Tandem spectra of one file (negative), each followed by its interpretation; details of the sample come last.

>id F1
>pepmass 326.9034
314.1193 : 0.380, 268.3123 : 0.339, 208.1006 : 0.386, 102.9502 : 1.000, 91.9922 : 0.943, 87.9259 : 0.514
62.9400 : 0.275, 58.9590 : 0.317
Likely inorganic or metal-containing ion. Eluted at 687 s. Collision energy 53.

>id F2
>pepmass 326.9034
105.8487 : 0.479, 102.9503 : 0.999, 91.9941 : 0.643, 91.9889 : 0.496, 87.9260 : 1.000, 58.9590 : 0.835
Likely inorganic or metal-containing ion. Eluted at 738 s. Collision energy 53.

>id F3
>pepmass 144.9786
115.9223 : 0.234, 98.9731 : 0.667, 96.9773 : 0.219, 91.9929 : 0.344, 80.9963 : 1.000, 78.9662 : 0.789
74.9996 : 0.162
Likely inorganic or metal-containing ion. The spectrum may be mixed. Eluted at 734 s. Collision energy 53.

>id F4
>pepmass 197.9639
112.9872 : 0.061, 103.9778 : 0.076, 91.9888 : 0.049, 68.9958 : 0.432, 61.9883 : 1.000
Probably not a sample metabolite as such: salt cluster ion, C2NO5F3Na-. Eluted at 705 s. Collision energy 53.

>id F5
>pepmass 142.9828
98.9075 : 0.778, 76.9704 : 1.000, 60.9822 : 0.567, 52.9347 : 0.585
Likely inorganic or metal-containing ion. Eluted at 725 s. Collision energy 53.

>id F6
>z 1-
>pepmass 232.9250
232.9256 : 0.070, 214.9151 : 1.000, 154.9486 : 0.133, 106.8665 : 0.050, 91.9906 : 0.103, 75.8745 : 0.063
Likely inorganic or metal-containing ion. Eluted at 722 s. Collision energy 53.

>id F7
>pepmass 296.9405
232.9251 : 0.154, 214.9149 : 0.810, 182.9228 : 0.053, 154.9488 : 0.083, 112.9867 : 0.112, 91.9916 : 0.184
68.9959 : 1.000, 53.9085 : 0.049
Likely inorganic or metal-containing ion. The spectrum may be mixed. Eluted at 690 s. Collision energy 53.

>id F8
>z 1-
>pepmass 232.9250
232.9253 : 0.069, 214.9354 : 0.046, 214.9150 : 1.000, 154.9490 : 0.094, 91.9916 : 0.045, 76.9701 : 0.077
Likely inorganic or metal-containing ion. Eluted at 696 s. Collision energy 53.

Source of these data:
Instrument: Thermo Q Exactive Orbitrap
Run type: blank
Study: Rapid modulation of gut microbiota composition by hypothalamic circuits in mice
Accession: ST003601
